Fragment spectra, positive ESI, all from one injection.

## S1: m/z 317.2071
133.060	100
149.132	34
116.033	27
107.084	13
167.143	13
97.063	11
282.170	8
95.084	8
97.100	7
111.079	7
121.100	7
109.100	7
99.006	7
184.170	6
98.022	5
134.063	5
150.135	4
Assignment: Fragments with one fitting formula: 116.033 C4H6NO3+, 97.100 C7H13+. Formula candidates: C15H29N2O5+ 0.10. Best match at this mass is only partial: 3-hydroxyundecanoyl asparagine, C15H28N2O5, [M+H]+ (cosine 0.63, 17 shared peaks). Eluted at 7.0 min.

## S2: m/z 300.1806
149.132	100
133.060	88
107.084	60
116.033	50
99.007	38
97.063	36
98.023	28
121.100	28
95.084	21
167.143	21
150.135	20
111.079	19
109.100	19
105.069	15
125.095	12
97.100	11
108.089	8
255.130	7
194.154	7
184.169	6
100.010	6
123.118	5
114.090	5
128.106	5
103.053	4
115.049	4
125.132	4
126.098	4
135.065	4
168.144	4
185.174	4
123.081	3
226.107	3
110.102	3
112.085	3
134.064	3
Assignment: Best ion formula, uncertain: C15H26NO5+. A better scan would help confirm this. Confidence 0.72. Eluted at 7.1 min.
Annotated peaks: m/z 194.154 C12H20NO+ | m/z 184.169 C11H22NO+ | m/z 167.143 C11H19O+ | m/z 149.132 C11H17+ | m/z 128.106 C7H14NO+ | m/z 125.132 C9H17+ | m/z 125.095 C8H13O+ | m/z 121.100 C9H13+ | m/z 116.033 C4H6NO3+ | m/z 114.090 C6H12NO+ | m/z 111.079 C7H11O+ | m/z 109.100 C8H13+ | m/z 107.084 C8H11+ | m/z 105.069 C8H9+ | m/z 103.053 C8H7+ | m/z 99.007 C4H3O3+ | m/z 98.023 C4H4NO2+ | m/z 97.100 C7H13+ | m/z 97.063 C6H9O+ | m/z 95.084 C7H11+

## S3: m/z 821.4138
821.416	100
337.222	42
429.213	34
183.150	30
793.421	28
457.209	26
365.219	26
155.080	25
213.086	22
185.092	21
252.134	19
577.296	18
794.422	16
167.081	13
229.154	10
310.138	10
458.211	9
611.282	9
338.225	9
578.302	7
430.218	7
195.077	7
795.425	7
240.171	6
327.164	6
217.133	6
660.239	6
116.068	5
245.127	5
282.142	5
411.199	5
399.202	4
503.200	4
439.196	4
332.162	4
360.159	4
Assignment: C41H57N8O10+; most likely C41H56N8O10 as [M+H]+. No structure assigned. Confidence 0.88. Eluted at 6.9 min.
Annotated peaks: m/z 821.416 precursor | m/z 793.421 C40H57N8O9+ (CO lost) | m/z 217.133 C13H17N2O+ | m/z 185.092 C8H13N2O3+ | m/z 183.150 C10H19N2O+ | m/z 167.081 C8H11N2O2+ | m/z 155.080 C7H11N2O2+

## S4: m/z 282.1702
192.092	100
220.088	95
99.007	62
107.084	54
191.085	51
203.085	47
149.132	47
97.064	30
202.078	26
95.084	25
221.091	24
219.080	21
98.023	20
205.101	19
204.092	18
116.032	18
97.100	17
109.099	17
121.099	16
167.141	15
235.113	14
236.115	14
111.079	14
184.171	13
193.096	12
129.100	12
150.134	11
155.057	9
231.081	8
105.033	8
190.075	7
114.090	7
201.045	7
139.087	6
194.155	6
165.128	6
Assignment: Fragments with one fitting formula: 165.128 C11H17O+, 149.132 C11H17+, 116.032 C4H6NO3+, 97.100 C7H13+. Eluted at 7.1 min.

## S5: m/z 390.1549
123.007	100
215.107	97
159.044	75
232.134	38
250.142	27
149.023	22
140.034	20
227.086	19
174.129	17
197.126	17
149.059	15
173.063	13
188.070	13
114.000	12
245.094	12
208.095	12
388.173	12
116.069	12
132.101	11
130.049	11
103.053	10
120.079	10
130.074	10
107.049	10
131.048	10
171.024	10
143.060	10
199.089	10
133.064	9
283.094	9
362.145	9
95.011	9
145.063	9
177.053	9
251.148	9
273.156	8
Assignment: C20H24NO7+; most likely C20H23NO7 as [M+H]+. No structure assigned. Confidence 0.75. Eluted at 6.8 min.
Annotated peaks: m/z 283.094 C17H15O4+ | m/z 250.142 C14H20NO3+ | m/z 245.094 C18H13O+ | m/z 232.134 C14H18NO2+ | m/z 227.086 C18H11+ | m/z 215.107 C14H15O2+ | m/z 208.095 C11H14NO3+ | m/z 188.070 C11H10NO2+ | m/z 177.053 C10H9O3+ | m/z 159.044 C10H7O2+ | m/z 149.059 C9H9O2+ | m/z 149.023 C8H5O3+ | m/z 145.063 C10H9O+ | m/z 140.034 C6H6NO3+ | m/z 133.064 C9H9O+ | m/z 132.101 C6H14NO2+ | m/z 131.048 C9H7O+ | m/z 130.049 C5H8NO3+ | m/z 116.069 C5H10NO2+ | m/z 107.049 C7H7O+ | m/z 103.053 C8H7+ | m/z 95.011 C5H3O2+
Chance of each structure for C20H23NO7 [M+H]+: AI-77-F, CC(C)CC(NC(=O)C(O)C1C=CC(=O)O1)C1Cc2cccc(O)c2C(=O)O1, p=44% | not listed, p=56%

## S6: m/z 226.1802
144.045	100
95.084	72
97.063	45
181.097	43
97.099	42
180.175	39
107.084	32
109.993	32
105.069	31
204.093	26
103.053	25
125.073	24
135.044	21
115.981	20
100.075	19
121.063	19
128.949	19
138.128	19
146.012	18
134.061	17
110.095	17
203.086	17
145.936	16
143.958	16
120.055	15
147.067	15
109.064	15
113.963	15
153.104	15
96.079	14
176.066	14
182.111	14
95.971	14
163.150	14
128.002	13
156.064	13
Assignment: Losses from the precursor: CH2O2 to 180.175. Fragments with one fitting formula: 138.128 C9H16N+, 97.099 C7H13+. Eluted at 7.0 min.

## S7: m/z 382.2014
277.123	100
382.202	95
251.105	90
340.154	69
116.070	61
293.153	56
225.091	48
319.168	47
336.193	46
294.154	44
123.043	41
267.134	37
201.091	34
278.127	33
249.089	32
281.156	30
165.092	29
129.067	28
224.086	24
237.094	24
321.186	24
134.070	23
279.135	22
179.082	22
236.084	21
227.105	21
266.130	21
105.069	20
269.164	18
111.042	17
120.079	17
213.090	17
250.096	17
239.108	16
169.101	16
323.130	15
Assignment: Losses from the precursor: C3H6 to 340.154, CH2O2 to 336.193, C3H9N to 323.130. Fragments with one fitting formula: 116.070 C5H10NO2+. Eluted at 6.8 min.

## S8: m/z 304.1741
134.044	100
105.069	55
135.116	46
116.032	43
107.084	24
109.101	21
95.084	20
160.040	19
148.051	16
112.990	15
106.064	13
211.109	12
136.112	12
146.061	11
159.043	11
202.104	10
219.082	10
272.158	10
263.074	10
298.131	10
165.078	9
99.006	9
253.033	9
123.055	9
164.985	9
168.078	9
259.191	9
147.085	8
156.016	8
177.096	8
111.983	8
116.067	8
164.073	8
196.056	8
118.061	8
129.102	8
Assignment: C14H26NO6+; most likely C14H25NO6 as [M+H]+. No structure assigned. A better scan would help confirm this. Confidence 0.88. Eluted at 6.9 min.
Annotated peaks: m/z 202.104 C9H16NO4+ | m/z 159.043 C10H7O2+ | m/z 146.061 C9H8NO+ | m/z 136.112 C9H14N+ | m/z 135.116 C10H15+ | m/z 134.044 C4H8NO4+ | m/z 116.032 C4H6NO3+ | m/z 109.101 C8H13+ | m/z 107.084 C8H11+ | m/z 106.064 C7H8N+ | m/z 105.069 C8H9+ | m/z 99.006 C4H3O3+ | m/z 95.084 C7H11+
Chance of each structure for C14H25NO6 [M+H]+: 3-hydroxydecanoyl aspartic acid, CCCCCCCC(O)CC(=O)NC(CC(=O)O)C(=O)O (in silico), p=12% | not listed, p=88%

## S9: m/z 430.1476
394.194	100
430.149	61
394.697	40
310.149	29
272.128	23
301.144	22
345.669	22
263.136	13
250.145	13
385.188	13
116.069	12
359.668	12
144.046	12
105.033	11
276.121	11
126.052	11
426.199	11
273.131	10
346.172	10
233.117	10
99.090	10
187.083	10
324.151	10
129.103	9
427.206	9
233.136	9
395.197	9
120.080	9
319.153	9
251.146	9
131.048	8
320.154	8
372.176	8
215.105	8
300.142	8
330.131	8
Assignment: Fragments with one fitting formula: 116.069 C5H10NO2+, 99.090 C5H11N2+. Eluted at 6.9 min.

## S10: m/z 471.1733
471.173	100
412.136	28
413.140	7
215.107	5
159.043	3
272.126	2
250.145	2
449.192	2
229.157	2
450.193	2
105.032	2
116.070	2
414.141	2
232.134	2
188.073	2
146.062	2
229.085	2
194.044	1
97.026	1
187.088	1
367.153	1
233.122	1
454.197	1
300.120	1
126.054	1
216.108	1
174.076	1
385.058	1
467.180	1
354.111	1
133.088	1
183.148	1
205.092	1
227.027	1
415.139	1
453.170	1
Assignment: [M+Na]+ of C22H28N2O8; a weak lead is CC(=O)NC1CC(=O)OC1C(O)C(=O)NC(CC(C)C)C1Cc2cccc(O)c2C(=O)O1 or something close to it. Another ion of the same compound would help confirm this. Confidence 0.51. Eluted at 6.9 min.
Annotated peaks: m/z 471.173 precursor | m/z 385.058 C16H14N2NaO8+ (C6H14 lost) | m/z 233.122 C11H18N2NaO2+ | m/z 232.134 C14H18NO2+ | m/z 229.157 C16H21O+ | m/z 229.085 C14H13O3+ | m/z 215.107 C14H15O2+ | m/z 194.044 C9H8NO4+ | m/z 174.076 C7H12NO4+ | m/z 159.043 C10H7O2+ | m/z 126.054 C6H8NO2+ | m/z 116.070 C5H10NO2+

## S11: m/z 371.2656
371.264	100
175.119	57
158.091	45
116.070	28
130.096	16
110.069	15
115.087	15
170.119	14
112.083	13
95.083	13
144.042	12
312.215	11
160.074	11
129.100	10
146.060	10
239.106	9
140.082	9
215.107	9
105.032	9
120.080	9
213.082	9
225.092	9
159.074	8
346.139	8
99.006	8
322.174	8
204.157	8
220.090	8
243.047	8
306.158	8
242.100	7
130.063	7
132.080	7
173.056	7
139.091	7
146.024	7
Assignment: C18H35N4O4+; most likely C18H34N4O4 as [M+H]+. No structure assigned. A better scan would help confirm this. Confidence 0.79. Eluted at 6.9 min.
Annotated peaks: m/z 371.264 precursor | m/z 312.215 C17H30NO4+ (CH5N3 lost) | m/z 204.157 C10H22NO3+ | m/z 175.119 C6H15N4O2+ | m/z 173.056 C6H9N2O4+ | m/z 160.074 C10H10NO+ | m/z 159.074 C6H11N2O3+ | m/z 158.091 C6H12N3O2+ | m/z 146.060 C9H8NO+ | m/z 132.080 C9H10N+ | m/z 130.096 C5H12N3O+ | m/z 130.063 C9H8N+ | m/z 129.100 C6H13N2O+ | m/z 116.070 C5H10NO2+ | m/z 115.087 C5H11N2O+ | m/z 110.069 C5H8N3+ | m/z 95.083 C7H11+

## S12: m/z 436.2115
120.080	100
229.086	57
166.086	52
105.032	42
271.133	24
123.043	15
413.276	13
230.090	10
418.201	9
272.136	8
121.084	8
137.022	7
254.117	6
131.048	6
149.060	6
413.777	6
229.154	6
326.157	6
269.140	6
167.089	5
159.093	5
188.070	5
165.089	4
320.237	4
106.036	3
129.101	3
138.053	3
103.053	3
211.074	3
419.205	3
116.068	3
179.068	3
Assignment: Formula candidates: C26H30NO5+ 0.73; C23H34NO5S+ 0.17. If C26H30NO5+: main product ions: 418.201 C26H28NO4+, 271.133 C17H19O3+, 254.117 C16H16NO2+, 229.086 C14H13O3+, 188.070 C11H10NO2+, 166.086 C9H12NO2+, 149.060 C9H9O2+, 137.022 C7H5O3+, 131.048 C9H7O+, 123.043 C7H7O2+, 105.032 C7H5O+. Eluted at 6.8 min.

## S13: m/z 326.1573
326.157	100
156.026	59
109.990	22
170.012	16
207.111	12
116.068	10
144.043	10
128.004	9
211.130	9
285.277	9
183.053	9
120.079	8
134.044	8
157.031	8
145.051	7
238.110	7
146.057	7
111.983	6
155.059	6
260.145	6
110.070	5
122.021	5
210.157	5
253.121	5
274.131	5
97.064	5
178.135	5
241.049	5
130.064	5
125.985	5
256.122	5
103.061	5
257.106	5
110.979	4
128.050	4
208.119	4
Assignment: C14H25NNaO6+; most likely C14H25NO6 as [M+Na]+. No structure assigned. Another ion of the same compound would help confirm this. Confidence 0.87. Eluted at 6.8 min.
Annotated peaks: m/z 326.157 precursor | m/z 146.057 C7H9NNaO+ | m/z 144.043 C9H6NO+ | m/z 134.044 C4H8NO4+ | m/z 130.064 C9H8N+ | m/z 128.050 C9H6N+ | m/z 116.068 C5H10NO2+ | m/z 97.064 C6H9O+

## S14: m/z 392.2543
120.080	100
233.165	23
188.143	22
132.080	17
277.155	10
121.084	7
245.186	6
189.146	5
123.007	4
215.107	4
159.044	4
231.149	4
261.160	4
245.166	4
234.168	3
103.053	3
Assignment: [M+H]+ of C21H33N3O4; a weak lead is Phe-Leu-Ile, CCC(C)C(NC(=O)C(CC(C)C)NC(=O)C(N)Cc1ccccc1)C(=O)O or something close to it. Confidence 0.51. Eluted at 6.9 min.
Annotated peaks: m/z 233.165 C14H21N2O+ | m/z 215.107 C14H15O2+ | m/z 188.143 C13H18N+ | m/z 159.044 C10H7O2+ | m/z 132.080 C9H10N+
Chance of each structure for C21H33N3O4 [M+H]+: Phe-Leu-Ile, CCC(C)C(NC(=O)C(CC(C)C)NC(=O)C(N)Cc1ccccc1)C(=O)O, p=7% | Phe-Leu-Leu, CC(C)CC(NC(=O)C(CC(C)C)NC(=O)C(N)Cc1ccccc1)C(=O)O, p=4% | Phe-Ile-Ile, CCC(C)C(NC(=O)C(NC(=O)C(N)Cc1ccccc1)C(C)CC)C(=O)O, p=4% | not listed, p=85%

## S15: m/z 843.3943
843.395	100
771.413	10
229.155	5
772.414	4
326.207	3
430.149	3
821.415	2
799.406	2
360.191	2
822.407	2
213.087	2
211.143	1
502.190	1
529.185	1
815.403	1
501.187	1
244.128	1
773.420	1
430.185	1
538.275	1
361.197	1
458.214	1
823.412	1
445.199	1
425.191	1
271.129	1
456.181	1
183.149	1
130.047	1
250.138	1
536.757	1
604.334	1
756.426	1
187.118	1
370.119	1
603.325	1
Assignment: Best ion formula, uncertain: C41H56N8NaO10+. Another ion of the same compound would help confirm this. Confidence 0.72. Eluted at 6.8 min.
Annotated peaks: m/z 843.395 precursor | m/z 815.403 C40H56N8NaO9+ (CO lost) | m/z 799.406 C40H56N8NaO8+ (CO2 lost) | m/z 183.149 C10H19N2O+

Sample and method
Organism: Photorhabdus or Xenorhabdus
MS platform: impact
Preparation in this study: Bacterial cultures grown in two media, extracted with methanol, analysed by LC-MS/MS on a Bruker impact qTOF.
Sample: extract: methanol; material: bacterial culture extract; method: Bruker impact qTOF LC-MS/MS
Study: PhotoXeno Thai screen
